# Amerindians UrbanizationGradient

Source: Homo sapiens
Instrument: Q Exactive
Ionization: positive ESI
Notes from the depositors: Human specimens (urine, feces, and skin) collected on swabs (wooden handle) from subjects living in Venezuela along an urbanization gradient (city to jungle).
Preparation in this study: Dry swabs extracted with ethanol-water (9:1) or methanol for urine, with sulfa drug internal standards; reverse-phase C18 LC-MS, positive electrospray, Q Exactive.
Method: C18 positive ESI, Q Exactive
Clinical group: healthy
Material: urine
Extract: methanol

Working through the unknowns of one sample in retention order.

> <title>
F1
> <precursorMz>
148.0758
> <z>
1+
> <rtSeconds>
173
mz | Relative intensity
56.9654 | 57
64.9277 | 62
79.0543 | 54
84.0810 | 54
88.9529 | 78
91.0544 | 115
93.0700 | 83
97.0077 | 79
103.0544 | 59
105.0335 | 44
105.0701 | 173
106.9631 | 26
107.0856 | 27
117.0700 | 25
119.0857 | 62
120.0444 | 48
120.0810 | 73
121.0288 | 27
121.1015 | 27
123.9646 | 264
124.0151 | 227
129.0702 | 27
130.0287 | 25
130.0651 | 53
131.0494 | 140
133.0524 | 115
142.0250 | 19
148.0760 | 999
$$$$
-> The ion is C9H10NO+.

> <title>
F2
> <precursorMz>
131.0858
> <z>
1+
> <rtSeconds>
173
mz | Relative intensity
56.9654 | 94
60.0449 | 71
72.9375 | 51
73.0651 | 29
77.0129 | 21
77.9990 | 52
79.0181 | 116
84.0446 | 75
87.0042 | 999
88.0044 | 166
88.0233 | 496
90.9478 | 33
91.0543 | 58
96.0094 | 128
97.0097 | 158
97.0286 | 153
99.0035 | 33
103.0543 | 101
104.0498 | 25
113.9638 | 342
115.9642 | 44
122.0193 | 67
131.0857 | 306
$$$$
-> Ion formula probably C10H11+. This scan alone may not settle the call. Much of the strong signal is not assigned to this ion.

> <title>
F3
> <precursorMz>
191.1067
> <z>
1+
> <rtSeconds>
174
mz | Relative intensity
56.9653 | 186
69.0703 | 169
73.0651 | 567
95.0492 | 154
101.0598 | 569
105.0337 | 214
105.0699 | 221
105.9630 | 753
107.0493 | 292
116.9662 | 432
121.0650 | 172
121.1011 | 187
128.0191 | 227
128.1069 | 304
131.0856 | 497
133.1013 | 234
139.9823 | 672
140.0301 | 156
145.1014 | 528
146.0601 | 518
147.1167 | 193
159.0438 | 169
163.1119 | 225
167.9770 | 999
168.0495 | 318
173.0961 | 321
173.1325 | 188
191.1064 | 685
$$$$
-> The ion is C12H15O2+. Confidence 0.96.
Structure candidates for C12H14O2 [M+H]+, most likely first: Ligustilide, CCCC=C1OC(=O)C2=C1CCC=C2 (0.46) | 7a-prop-2-enyl-2,3,6,7-tetrahydroindene-1,5-dione, C=CCC12CCC(=O)C=C1CCC2=O (0.04) | not listed (0.50)
Fragment ions: m/z 69.0703 C5H9+ | m/z 73.0651 C4H9O+ | m/z 95.0492 C6H7O+ loss of C6H8O | m/z 101.0598 C5H9O2+ loss of C7H6 | m/z 105.0337 C7H5O+ loss of C5H10O | m/z 105.0699 C8H9+ loss of C4H6O2 | m/z 107.0493 C7H7O+ loss of C5H8O | m/z 121.0650 C8H9O+ loss of C4H6O | m/z 121.1011 C9H13+ loss of C3H2O2 | m/z 131.0856 C10H11+ loss of C2H4O2 | m/z 133.1013 C10H13+ loss of C2H2O2 | m/z 145.1014 C11H13+ loss of CH2O2 | m/z 147.1167 C11H15+ loss of CO2 | m/z 163.1119 C11H15O+ loss of CO | m/z 173.0961 C12H13O+ loss of H2O | m/z 191.1064 C12H15O2+ precursor

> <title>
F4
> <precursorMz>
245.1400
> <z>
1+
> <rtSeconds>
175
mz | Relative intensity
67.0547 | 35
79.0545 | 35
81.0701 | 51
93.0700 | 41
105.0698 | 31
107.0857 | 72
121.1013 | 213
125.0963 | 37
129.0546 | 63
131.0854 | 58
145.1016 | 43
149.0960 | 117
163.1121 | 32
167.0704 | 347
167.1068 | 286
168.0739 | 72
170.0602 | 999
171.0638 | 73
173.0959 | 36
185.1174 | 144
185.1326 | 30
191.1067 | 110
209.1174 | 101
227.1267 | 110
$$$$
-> Ion C12H21O5+, likely [M+H]+ of C12H20O5; structure open. Confidence 0.87.
Structure candidates for C12H20O5 [M+H]+, most likely first: 6-[5-(carboxymethyl)oxolan-2-yl]hexanoic acid, O=C(O)CCCCCC1CCC(CC(=O)O)O1 (0.10) | not listed (0.90)
Fragment ions: m/z 81.0701 C6H9+ | m/z 93.0700 C7H9+ | m/z 107.0857 C8H11+ | m/z 121.1013 C9H13+ | m/z 129.0546 C6H9O3+ | m/z 131.0854 C10H11+ | m/z 145.1016 C11H13+ | m/z 149.0960 C10H13O+ loss of C2H8O4 | m/z 167.0704 C9H11O3+ loss of C3H10O2 | m/z 167.1068 C10H15O2+ loss of C2H6O3 | m/z 185.1174 C10H17O3+ loss of C2H4O2 | m/z 191.1067 C12H15O2+ loss of 3 H2O | m/z 209.1174 C12H17O3+ loss of 2 H2O | m/z 227.1267 C12H19O4+ loss of H2O

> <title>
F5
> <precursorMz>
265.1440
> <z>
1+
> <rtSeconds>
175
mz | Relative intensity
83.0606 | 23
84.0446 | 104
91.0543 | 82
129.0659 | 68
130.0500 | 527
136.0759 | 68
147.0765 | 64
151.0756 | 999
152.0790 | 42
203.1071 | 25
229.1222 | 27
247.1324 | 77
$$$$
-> [M+H]+ of C15H20O4; a weak lead is Gamma-CEHC, Cc1c(O)cc2c(c1C)OC(C)(CCC(=O)O)CC2 or something close to it. Confidence 0.54.
Structure candidates for C15H20O4 [M+H]+, most likely first: Gamma-CEHC, Cc1c(O)cc2c(c1C)OC(C)(CCC(=O)O)CC2 (0.30) | Cc1cc(O)c(C)c2c1OC(C)(CCC(=O)O)CC2 (0.09) | not listed (0.61)
Fragment ions: m/z 91.0543 C7H7+ | m/z 151.0756 C9H11O2+ | m/z 247.1324 C15H19O3+ loss of H2O

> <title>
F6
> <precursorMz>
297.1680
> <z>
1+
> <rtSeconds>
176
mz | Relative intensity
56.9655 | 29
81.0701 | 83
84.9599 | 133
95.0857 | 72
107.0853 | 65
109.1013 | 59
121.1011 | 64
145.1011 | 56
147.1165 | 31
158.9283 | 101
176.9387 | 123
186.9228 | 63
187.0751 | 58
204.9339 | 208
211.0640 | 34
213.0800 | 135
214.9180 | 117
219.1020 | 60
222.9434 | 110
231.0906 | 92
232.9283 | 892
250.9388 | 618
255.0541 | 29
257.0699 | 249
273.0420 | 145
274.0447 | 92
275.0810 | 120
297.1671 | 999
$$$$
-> Likely inorganic or metal-containing ion. Confidence 0.80.

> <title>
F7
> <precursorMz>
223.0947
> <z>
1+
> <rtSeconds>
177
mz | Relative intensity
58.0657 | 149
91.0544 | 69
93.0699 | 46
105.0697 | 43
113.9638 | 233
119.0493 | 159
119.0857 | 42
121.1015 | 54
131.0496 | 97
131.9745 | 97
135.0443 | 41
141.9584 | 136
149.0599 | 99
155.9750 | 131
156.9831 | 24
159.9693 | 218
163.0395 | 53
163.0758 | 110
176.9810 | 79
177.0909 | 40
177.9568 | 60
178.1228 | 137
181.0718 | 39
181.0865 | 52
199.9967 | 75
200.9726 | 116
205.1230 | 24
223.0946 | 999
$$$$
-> Ion formula probably C10H16NaO4+. Another ion of the same compound would help confirm this.

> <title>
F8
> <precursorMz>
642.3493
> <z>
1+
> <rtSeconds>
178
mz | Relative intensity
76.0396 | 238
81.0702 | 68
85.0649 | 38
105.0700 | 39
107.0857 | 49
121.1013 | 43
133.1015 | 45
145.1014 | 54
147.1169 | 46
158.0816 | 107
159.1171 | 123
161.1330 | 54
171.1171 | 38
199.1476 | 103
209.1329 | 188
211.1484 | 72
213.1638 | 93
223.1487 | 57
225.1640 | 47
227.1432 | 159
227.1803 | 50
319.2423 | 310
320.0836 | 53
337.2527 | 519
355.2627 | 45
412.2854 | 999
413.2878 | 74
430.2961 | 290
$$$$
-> [M+H]+ of C32H51NO12; a weak lead is CC(CCC(=O)NCC(=O)O)C1CCC2C3C(O)CC4CC(OC5OC(C(=O)O)C(O)C(O)C5O)CCC4(C)C3CC(O)C12C or something close to it. Likely class: Steroids and steroid derivatives. Confidence 0.52.
Structure candidates for C32H51NO12 [M+H]+, most likely first: CC(CCC(=O)NCC(=O)O)C1CCC2C3C(O)CC4CC(OC5OC(C(=O)O)C(O)C(O)C5O)CCC4(C)C3CC(O)C12C (0.13) | CC(CCC(=O)NCC(=O)O)C1CCC2C3CCC4CC(OC5OC(C(=O)O)C(O)C(O)C5O)CC(O)C4(C)C3CC(O)C12C (0.04) | CC(CCC(=O)NCC(=O)O)C1CCC2C3C(O)CC4CC(O)CCC4(C)C3CC(OC3OC(C(=O)O)C(O)C(O)C3O)C12C (in silico) (0.03) | not listed (0.80)
Fragment ions: m/z 76.0396 C2H6NO2+ | m/z 81.0702 C6H9+ | m/z 107.0857 C8H11+ | m/z 121.1013 C9H13+ | m/z 133.1015 C10H13+ | m/z 145.1014 C11H13+ | m/z 147.1169 C11H15+ | m/z 158.0816 C7H12NO3+ | m/z 159.1171 C12H15+ | m/z 161.1330 C12H17+ | m/z 199.1476 C15H19+ | m/z 209.1329 C16H17+ | m/z 211.1484 C16H19+ | m/z 213.1638 C16H21+ | m/z 223.1487 C17H19+ | m/z 225.1640 C17H21+ | m/z 227.1432 C16H19O+ | m/z 227.1803 C17H23+ | m/z 319.2423 C24H31+ | m/z 320.0836 C8H18NO12+ | m/z 337.2527 C24H33O+ | m/z 355.2627 C24H35O2+ | m/z 412.2854 C26H38NO3+ | m/z 430.2961 C26H40NO4+

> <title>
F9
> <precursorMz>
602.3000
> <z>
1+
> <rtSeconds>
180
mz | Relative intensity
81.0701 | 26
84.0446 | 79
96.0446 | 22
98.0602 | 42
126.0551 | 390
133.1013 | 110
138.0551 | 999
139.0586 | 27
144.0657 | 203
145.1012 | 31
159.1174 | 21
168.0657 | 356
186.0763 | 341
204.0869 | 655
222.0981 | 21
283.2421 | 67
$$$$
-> Ion formula probably C29H48NO10S+. Confidence 0.61.
Fragment ions: m/z 84.0446 C4H6NO+ | m/z 98.0602 C5H8NO+ | m/z 126.0551 C6H8NO2+ | m/z 133.1013 C10H13+ | m/z 138.0551 C7H8NO2+ | m/z 144.0657 C6H10NO3+ | m/z 168.0657 C8H10NO3+ | m/z 186.0763 C8H12NO4+ | m/z 204.0869 C8H14NO5+ | m/z 283.2421 C21H31+

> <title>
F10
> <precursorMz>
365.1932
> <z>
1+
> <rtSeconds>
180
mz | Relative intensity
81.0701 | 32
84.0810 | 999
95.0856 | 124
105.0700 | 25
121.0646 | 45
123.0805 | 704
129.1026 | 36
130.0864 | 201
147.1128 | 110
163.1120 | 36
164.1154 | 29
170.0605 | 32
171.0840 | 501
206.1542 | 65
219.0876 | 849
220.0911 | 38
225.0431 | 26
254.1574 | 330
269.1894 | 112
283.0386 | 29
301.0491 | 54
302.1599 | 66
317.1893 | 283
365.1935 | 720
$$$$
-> Ion C16H33N2O3S2+, likely [M+H]+ of C16H32N2O3S2; structure open. Likely class: Carboxylic acids and derivatives. Confidence 0.78.
Structure candidates for C16H32N2O3S2 [M+H]+, most likely first: CSCCC(CCCCC(=O)NCCCCC(N)C(=O)O)SC (in silico) (0.18) | not listed (0.82)
Fragment ions: m/z 84.0810 C5H10N+ | m/z 95.0856 C7H11+ | m/z 121.0646 C8H9O+ | m/z 123.0805 C8H11O+ | m/z 130.0864 C6H12NO2+ | m/z 147.1128 C6H15N2O2+ | m/z 171.0840 C9H15OS+ | m/z 206.1542 C13H20NO+ | m/z 219.0876 C10H19OS2+ | m/z 254.1574 C14H24NOS+ | m/z 302.1599 C15H28NOS2+ loss of CH5NO2 | m/z 317.1893 C15H29N2O3S+ loss of CH4S | m/z 365.1935 C16H33N2O3S2+ precursor

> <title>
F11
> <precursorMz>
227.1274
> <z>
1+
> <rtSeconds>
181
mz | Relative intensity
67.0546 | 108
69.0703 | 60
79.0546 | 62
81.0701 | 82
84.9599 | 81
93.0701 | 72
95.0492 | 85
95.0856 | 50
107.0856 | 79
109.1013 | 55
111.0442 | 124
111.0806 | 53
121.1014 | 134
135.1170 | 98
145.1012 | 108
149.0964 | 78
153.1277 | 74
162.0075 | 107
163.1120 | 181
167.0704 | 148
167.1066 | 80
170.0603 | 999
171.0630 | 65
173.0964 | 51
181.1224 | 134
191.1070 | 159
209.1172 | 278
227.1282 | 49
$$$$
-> Ion C12H19O4+, likely [M+H]+ of C12H18O4; structure open. This scan alone may not settle the call. Confidence 0.87.
Fragment ions: m/z 67.0546 C5H7+ | m/z 69.0703 C5H9+ | m/z 79.0546 C6H7+ | m/z 81.0701 C6H9+ | m/z 93.0701 C7H9+ | m/z 95.0492 C6H7O+ | m/z 95.0856 C7H11+ | m/z 107.0856 C8H11+ | m/z 109.1013 C8H13+ | m/z 111.0442 C6H7O2+ | m/z 111.0806 C7H11O+ | m/z 121.1014 C9H13+ | m/z 135.1170 C10H15+ loss of C2H4O4 | m/z 145.1012 C11H13+ loss of CH6O4 | m/z 149.0964 C10H13O+ loss of C2H6O3 | m/z 153.1277 C10H17O+ loss of C2H2O3 | m/z 163.1120 C11H15O+ loss of CH2O2 + H2O | m/z 167.0704 C9H11O3+ loss of C3H8O | m/z 167.1066 C10H15O2+ loss of C2H4O2 | m/z 173.0964 C12H13O+ loss of 3 H2O | m/z 181.1224 C11H17O2+ loss of CH2O2 | m/z 191.1070 C12H15O2+ loss of 2 H2O | m/z 209.1172 C12H17O3+ loss of H2O | m/z 227.1282 C12H19O4+ precursor

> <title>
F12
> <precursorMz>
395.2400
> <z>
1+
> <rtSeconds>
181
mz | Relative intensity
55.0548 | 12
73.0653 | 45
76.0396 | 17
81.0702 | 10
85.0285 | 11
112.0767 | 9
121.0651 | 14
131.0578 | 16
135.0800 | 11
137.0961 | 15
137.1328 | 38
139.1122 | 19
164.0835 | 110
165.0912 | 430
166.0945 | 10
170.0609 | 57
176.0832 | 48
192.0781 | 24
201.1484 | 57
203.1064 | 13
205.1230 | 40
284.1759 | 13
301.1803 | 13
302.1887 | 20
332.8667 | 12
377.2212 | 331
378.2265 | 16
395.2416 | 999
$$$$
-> Small ions: 137.1328 C10H17+, 73.0653 C4H9O+.

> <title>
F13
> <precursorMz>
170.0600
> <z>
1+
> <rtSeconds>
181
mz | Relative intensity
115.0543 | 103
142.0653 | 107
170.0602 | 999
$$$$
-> The ion is C11H8NO+. Confidence 1.00.
Structure candidates, most likely first: 3-amino-2-naphthoic acid, Nc1cc2ccccc2cc1C(=O)O as [M+H-H2O]+ (0.13) | Indoleacrylic acid, O=C(O)C=Cc1c[nH]c2ccccc12 as [M+H-H2O]+ (0.04) | pyrrolo[1,2-a]indol-4-one, O=C1c2ccccc2-n2cccc21 as [M+H]+ (0.04) | 2H-indeno[1,2-c]pyrrol-4-one, O=C1c2ccccc2-c2c[nH]cc21 as [M+H]+ (0.03) | 1H-indeno[1,2-b]pyrrol-4-one, O=C1c2ccccc2-c2[nH]ccc21 as [M+H]+ (0.03) | not listed (0.73)
Fragment ions: m/z 115.0543 C9H7+ loss of C2HNO | m/z 142.0653 C10H8N+ loss of CO | m/z 170.0602 C11H8NO+ precursor

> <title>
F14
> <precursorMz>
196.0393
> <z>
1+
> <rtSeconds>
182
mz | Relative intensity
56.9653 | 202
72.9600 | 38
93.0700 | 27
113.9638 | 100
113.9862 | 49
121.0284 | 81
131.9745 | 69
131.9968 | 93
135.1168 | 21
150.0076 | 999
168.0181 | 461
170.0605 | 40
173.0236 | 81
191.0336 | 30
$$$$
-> Reads as calcium adduct ion (CaC6H10N3O2+). Confidence 0.55.

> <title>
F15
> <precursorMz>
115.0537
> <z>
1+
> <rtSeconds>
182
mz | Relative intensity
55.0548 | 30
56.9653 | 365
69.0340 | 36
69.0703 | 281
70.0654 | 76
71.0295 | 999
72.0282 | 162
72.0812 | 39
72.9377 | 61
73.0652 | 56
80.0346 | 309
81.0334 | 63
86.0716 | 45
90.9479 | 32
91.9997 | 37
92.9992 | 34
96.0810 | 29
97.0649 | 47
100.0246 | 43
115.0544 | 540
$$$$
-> Ion formula probably C9H7+. Another ion of the same compound would help confirm this. Much of the strong signal is not assigned to this ion.

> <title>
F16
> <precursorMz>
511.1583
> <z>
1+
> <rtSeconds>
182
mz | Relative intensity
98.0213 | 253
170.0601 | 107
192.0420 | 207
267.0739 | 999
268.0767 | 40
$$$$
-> Ion formula probably C26H24N4NaO6+. Confidence 0.81.
Fragment ions: m/z 98.0213 C2H5NNaO2+ | m/z 170.0601 C11H8NO+ | m/z 192.0420 C11H7NNaO+

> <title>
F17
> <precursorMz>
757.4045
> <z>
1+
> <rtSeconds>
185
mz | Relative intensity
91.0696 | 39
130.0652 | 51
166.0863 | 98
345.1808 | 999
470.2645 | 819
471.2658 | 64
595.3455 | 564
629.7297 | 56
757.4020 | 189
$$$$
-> Ion formula probably C39H57N4O11+. Confidence 0.51.
Fragment ions: m/z 130.0652 C9H8N+ | m/z 166.0863 C9H12NO2+ | m/z 345.1808 C19H25N2O4+ | m/z 470.2645 C26H36N3O5+ | m/z 595.3455 C32H51O10+ | m/z 757.4020 C39H57N4O11+ precursor

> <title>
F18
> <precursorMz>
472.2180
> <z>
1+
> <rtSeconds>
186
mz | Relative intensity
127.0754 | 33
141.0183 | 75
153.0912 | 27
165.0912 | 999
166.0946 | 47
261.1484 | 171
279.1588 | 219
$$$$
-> Likely alpha-CEHC glucuronide, Cc1c(C)c2c(c(C)c1OC1OC(C(=O)O)C(O)C(O)C1O)CCC(C)(CCC(=O)O)O2 or a close isomer (C22H30O10, [M+NH4]+). Confidence 0.86.
Structure candidates for C22H30O10 [M+NH4]+, most likely first: alpha-CEHC glucuronide, Cc1c(C)c2c(c(C)c1OC1OC(C(=O)O)C(O)C(O)C1O)CCC(C)(CCC(=O)O)O2 (0.36) | not listed (0.64)
Fragment ions: m/z 141.0183 C6H5O4+ | m/z 165.0912 C10H13O2+ | m/z 261.1484 C16H21O3+ | m/z 279.1588 C16H23O4+

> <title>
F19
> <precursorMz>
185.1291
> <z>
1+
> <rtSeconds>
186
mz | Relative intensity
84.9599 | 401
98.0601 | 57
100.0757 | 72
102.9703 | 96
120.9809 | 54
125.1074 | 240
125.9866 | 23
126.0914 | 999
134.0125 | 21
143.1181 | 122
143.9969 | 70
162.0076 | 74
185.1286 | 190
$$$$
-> Ion C9H17N2O2+, likely [M+H]+ of C9H16N2O2; structure open. Confidence 0.87.
Structure candidates for C9H16N2O2 [M+H]+, most likely first: N-[3-(2-oxopyrrolidin-1-yl)propyl]acetamide, CC(=O)NCCCN1CCCC1=O (0.51) | not listed (0.49)
Fragment ions: m/z 98.0601 C5H8NO+ loss of C4H9NO | m/z 100.0757 C5H10NO+ loss of C4H7NO | m/z 125.1074 C7H13N2+ loss of C2H4O2 | m/z 126.0914 C7H12NO+ loss of C2H5NO | m/z 143.1181 C7H15N2O+ loss of C2H2O | m/z 185.1286 C9H17N2O2+ precursor
